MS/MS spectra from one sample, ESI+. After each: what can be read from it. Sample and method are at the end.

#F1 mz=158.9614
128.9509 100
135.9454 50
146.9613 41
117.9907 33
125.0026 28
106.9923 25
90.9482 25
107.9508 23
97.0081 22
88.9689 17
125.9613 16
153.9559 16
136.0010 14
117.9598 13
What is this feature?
Likely inorganic or metal-containing ion. RT 0.5 min.

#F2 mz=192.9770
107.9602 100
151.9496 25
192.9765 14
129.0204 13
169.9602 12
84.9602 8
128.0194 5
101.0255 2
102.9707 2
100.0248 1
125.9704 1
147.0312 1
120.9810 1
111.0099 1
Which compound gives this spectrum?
Probably not a sample metabolite as such: calcium adduct ion, CaC3H4N3O3Na+. RT 0.5 min.

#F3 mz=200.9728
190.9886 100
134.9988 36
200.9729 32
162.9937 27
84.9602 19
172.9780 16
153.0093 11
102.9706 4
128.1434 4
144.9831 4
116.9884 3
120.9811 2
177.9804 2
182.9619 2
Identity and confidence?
Probably not a sample metabolite as such: calcium adduct ion, CaC8H3NO3+. RT 0.5 min.

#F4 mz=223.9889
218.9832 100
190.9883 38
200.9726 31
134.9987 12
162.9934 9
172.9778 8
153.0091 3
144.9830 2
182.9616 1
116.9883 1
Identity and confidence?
Likely metal adduct ion. RT 0.5 min.

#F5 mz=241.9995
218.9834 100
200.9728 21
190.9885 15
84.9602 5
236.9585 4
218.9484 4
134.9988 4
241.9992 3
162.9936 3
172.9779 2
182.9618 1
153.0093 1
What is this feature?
Likely inorganic or metal-containing ion. RT 0.6 min.

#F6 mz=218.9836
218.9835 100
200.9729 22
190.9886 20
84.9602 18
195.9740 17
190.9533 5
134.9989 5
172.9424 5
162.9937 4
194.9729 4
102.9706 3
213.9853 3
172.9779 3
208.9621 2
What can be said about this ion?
Likely inorganic or metal-containing ion. RT 0.6 min.

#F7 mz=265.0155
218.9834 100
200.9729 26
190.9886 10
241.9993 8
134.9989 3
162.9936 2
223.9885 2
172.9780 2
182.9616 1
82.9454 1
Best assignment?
Likely metal adduct ion. RT 0.6 min.

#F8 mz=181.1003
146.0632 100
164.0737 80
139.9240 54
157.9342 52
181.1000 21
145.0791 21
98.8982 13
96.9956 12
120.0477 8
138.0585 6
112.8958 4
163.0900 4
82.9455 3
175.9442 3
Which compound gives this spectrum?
Likely formula C6H16N2O2S ([M+H]+, ion C6H17N2O2S+). This scan alone may not settle the call. RT 0.6 min.
Annotated peaks: 120.0477 = C4H10NOS+ | 138.0585 = C4H12NO2S+ | 145.0791 = C6H13N2S+ | 146.0632 = C6H12NOS+ | 164.0737 = C6H14NO2S+ | 181.1000 = precursor

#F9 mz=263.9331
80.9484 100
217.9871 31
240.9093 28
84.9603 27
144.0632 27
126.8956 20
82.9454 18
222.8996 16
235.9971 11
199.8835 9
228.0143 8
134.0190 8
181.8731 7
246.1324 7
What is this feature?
Likely inorganic or metal-containing ion. RT 0.6 min.

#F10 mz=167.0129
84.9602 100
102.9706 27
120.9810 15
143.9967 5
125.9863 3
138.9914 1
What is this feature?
Likely inorganic or metal-containing ion. RT 0.6 min.

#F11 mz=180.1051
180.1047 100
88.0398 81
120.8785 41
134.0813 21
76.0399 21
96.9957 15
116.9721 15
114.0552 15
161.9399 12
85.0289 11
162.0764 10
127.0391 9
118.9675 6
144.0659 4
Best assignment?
Fragments with one fitting formula: 76.0399 C2H6NO2+. No formula scored well. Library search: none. RT 0.6 min.

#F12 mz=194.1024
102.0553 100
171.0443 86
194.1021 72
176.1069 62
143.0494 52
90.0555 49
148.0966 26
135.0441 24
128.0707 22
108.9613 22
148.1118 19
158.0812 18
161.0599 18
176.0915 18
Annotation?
Best ion formula, uncertain: C7H16NO5+. RT 0.6 min.

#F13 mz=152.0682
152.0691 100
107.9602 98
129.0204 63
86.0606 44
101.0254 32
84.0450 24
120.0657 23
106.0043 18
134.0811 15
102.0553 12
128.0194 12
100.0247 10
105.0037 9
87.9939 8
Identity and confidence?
Fragments with one fitting formula: 102.0553 C4H8NO2+, 86.0606 C4H8NO+, 84.0450 C4H6NO+. Possible markers: 84.0450 (glutamate or glutamine fragment). No formula scored well. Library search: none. RT 0.7 min.

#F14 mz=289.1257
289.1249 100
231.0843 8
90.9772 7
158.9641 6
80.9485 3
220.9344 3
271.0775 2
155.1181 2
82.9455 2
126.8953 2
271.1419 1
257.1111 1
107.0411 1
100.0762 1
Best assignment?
Fragments with one fitting formula: 155.1181 C8H15N2O+, 100.0762 C5H10NO+. No formula scored well. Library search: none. RT 0.7 min.

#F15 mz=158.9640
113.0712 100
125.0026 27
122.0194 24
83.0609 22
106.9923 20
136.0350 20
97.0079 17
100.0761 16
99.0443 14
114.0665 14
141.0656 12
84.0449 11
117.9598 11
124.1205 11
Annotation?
Likely inorganic or metal-containing ion. This scan alone may not settle the call. RT 0.7 min.

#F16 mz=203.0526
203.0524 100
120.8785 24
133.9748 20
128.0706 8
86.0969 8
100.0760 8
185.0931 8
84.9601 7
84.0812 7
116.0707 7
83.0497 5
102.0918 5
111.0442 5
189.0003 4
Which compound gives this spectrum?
No formula scored well. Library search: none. RT 0.7 min.

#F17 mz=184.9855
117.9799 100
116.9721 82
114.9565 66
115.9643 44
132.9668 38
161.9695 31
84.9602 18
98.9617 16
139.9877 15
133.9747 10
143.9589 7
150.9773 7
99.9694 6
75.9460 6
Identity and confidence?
Likely inorganic or metal-containing ion. RT 0.8 min.

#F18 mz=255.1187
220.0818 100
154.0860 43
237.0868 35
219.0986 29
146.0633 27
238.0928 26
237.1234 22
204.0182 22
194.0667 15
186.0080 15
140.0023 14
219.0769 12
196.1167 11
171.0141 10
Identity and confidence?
Mass differences fit NH3 to 238.0928, H2O + NH3 to 220.0818, 2 H2O to 219.0986. No formula scored well. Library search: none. RT 0.8 min.

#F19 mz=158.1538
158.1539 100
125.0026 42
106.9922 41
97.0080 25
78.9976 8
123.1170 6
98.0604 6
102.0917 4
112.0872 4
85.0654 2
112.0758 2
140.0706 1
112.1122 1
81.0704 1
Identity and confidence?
Best ion formula, uncertain: C9H20NO+. This scan alone may not settle the call. Much of the strong signal is not assigned to this ion. RT 0.9 min.

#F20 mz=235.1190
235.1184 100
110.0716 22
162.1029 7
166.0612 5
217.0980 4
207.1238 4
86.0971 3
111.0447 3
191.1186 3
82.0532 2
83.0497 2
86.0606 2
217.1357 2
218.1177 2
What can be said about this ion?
[M+H]+ of C11H14N4O2; best candidate, uncertain: Cyclo(his-pro), O=C1C(Cc2cnc[nH]2)N=C(O)C2CCCN12. RT 0.9 min.
Chance of each structure for C11H14N4O2 [M+H]+: Cyclo(his-pro), O=C1C(Cc2cnc[nH]2)N=C(O)C2CCCN12: 61% | not listed: 39%
Annotated peaks: 83.0497 = C5H7O+ | 86.0606 = C4H8NO+ | 86.0971 = C5H12N+ | 110.0716 = C5H8N3+ | 111.0447 = C6H7O2+ | 162.1029 = C9H12N3+ | 166.0612 = C7H8N3O2+ | 207.1238 = C10H15N4O+ | 235.1184 = precursor

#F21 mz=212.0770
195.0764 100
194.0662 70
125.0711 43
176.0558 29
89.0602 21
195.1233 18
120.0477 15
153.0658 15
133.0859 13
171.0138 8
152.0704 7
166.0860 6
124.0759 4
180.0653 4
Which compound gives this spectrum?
Best ion formula, uncertain: C6H14NO7+. RT 0.9 min.

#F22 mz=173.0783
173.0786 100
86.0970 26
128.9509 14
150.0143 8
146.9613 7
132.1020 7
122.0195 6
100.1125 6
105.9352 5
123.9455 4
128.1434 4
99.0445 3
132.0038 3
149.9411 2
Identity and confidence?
Fragments with one fitting formula: 99.0445 C5H7O2+. No formula scored well. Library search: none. RT 0.9 min.

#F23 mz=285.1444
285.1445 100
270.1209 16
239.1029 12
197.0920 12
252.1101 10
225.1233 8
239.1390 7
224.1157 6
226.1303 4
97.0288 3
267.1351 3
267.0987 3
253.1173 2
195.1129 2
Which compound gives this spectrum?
[M+H]+ of C13H20N2O5, probably Palythene, CC=CNC1=C(OC)C(=NCC(=O)O)CC(O)(CO)C1. Likely class: Carboxylic acids and derivatives. RT 0.9 min.
Chance of each structure for C13H20N2O5 [M+H]+: Palythene, CC=CNC1=C(OC)C(=NCC(=O)O)CC(O)(CO)C1: 74% | not listed: 26%
Annotated peaks: 97.0288 = C5H5O2+ | 195.1129 = C10H15N2O2+ | 197.0920 = C9H13N2O3+ | 224.1157 = C11H16N2O3+• | 225.1233 = C11H17N2O3+ | 239.1029 = C11H15N2O4+ | 239.1390 = C12H19N2O3+ | 252.1101 = C12H16N2O4+• | 267.1351 = C13H19N2O4+ | 270.1209 = C12H18N2O5+• | 285.1445 = precursor

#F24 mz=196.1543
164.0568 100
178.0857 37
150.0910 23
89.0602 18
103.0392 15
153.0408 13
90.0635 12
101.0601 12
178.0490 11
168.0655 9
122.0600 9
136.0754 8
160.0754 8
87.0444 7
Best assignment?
Best ion formula, uncertain: C8H22NO4+. The call may need more than this one scan. RT 0.9 min.

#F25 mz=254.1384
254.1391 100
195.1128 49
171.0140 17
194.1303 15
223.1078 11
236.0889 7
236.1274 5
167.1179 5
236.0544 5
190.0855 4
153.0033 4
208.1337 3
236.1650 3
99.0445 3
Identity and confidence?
Ion formula C13H20NO4+; adduct and structure open. This ion alone may not settle the call. RT 0.9 min.

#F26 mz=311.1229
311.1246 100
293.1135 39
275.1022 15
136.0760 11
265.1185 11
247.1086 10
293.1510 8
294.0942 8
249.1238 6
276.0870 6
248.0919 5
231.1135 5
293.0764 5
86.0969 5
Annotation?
Likely formula C14H18N2O6 ([M+H]+, ion C14H19N2O6+). RT 0.9 min.
Annotated peaks: 86.0969 = C5H12N+ | 136.0760 = C8H10NO+ | 231.1135 = C13H15N2O2+ | 247.1086 = C13H15N2O3+ | 248.0919 = C13H14NO4+ | 249.1238 = C13H17N2O3+ | 265.1185 = C13H17N2O4+ | 275.1022 = C14H15N2O4+ | 276.0870 = C14H14NO5+ | 293.1135 = C14H17N2O5+ | 311.1246 = precursor

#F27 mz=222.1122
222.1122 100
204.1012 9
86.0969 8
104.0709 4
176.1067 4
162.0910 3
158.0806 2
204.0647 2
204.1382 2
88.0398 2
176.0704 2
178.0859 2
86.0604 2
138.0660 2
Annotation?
Likely formula C12H15NO3 ([M+H]+, ion C12H16NO3+). RT 0.9 min.
Annotated peaks: 86.0604 = C4H8NO+ | 86.0969 = C5H12N+ | 88.0398 = C3H6NO2+ | 104.0709 = C4H10NO2+ | 158.0806 = C7H12NO3+ | 162.0910 = C10H12NO+ | 176.0704 = C10H10NO2+ | 176.1067 = C11H14NO+ | 178.0859 = C10H12NO2+ | 222.1122 = precursor

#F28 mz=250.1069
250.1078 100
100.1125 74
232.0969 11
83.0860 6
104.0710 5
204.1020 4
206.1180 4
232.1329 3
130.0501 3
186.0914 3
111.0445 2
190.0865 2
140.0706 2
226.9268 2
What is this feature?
Ion formula C13H16NO4+; adduct and structure open. RT 1.0 min.

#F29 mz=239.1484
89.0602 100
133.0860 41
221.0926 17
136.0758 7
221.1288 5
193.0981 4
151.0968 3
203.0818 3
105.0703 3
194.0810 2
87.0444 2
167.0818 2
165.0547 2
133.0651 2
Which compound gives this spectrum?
Ranked ion formulas (unconfirmed): C10H23O6+ (49% of fragment height). Top candidate: [M+H]+ of C10H22O6. If C10H23O6+: fragment formulas: 133.0860 C6H13O3+, 89.0602 C4H9O2+. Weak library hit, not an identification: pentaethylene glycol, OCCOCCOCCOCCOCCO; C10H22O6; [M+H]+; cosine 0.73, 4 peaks. RT 1.0 min.

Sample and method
Source given for the study: environmental samples
Instrument: Q Exactive
Material: seawater dissolved organic matter
Extract: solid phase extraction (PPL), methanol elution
Setting: reef
Method: C18 reverse phase, Q Exactive
Depth (m): 10
Project: DOM samples from Aruba 2019
Keywords: dissolved organic matter
